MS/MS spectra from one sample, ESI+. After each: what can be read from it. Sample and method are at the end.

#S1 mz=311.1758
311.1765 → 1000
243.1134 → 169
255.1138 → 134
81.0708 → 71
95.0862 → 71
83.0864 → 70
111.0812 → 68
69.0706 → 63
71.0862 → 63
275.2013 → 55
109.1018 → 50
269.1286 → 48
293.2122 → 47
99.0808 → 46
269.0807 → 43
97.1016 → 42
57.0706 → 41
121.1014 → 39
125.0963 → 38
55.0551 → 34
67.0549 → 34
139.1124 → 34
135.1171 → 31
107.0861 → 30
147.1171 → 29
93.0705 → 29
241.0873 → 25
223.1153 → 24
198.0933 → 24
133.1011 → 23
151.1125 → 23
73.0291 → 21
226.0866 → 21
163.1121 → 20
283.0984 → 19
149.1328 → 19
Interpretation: Neutral losses: HCl to 275.2013, C4H8 to 255.1138, C5H8 to 243.1134. Fragments with one fitting formula: 163.1121 C11H15O+, 151.1125 C10H15O+, 149.1328 C11H17+, 147.1171 C11H15+, 139.1124 C9H15O+, 135.1171 C10H15+, 125.0963 C8H13O+, 121.1014 C9H13+, 111.0812 C7H11O+, 109.1018 C8H13+, 107.0861 C8H11+, 99.0808 C6H11O+, 97.1016 C7H13+, 95.0862 C7H11+, 93.0705 C7H9+, 83.0864 C6H11+, 73.0291 C3H5O2+, 71.0862 C5H11+, 69.0706 C5H9+, 67.0549 C5H7+, 57.0706 C4H9+. Elutes at 12.4 min.

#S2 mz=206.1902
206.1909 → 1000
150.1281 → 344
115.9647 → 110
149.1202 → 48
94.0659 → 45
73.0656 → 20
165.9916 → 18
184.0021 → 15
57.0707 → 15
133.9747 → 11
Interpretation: C14H24N+; most likely C14H23N as [M+H]+. No structure assigned. Elutes at 12.4 min.
Peaks:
- 57.0707: C4H9+
- 94.0659: C6H8N+
- 149.1202: C10H15N+•
- 150.1281: C10H16N+
- 206.1909: precursor
Structure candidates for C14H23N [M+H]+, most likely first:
- N,N-dibutylaniline, CCCCN(CCCC)c1ccccc1 (0.14)
- other (0.86)

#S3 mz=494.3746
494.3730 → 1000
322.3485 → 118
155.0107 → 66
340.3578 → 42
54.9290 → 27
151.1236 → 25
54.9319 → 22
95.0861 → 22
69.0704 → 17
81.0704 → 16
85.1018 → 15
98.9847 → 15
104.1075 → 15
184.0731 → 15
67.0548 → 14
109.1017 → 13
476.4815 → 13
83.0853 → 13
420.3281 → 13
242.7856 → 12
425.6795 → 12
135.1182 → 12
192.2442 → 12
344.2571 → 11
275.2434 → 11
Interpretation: Fragments with one fitting formula: 151.1236 C9H15N2+, 109.1017 C8H13+, 104.1075 C5H14NO+, 95.0861 C7H11+, 85.1018 C6H13+, 81.0704 C6H9+, 69.0704 C5H9+, 67.0548 C5H7+. Elutes at 12.4 min.

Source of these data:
Source given for the study: cereal vinegar sediment (food)
Mass spectrometer: Q Exactive HF-X
Preparation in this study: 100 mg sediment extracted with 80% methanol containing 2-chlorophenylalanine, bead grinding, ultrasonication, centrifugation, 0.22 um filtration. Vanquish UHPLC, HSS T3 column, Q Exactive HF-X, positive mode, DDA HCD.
Sample metadata: method: positive mode, HSS T3, Q Exactive HF-X; material: cereal vinegar sediment; extract: 80% methanol
Data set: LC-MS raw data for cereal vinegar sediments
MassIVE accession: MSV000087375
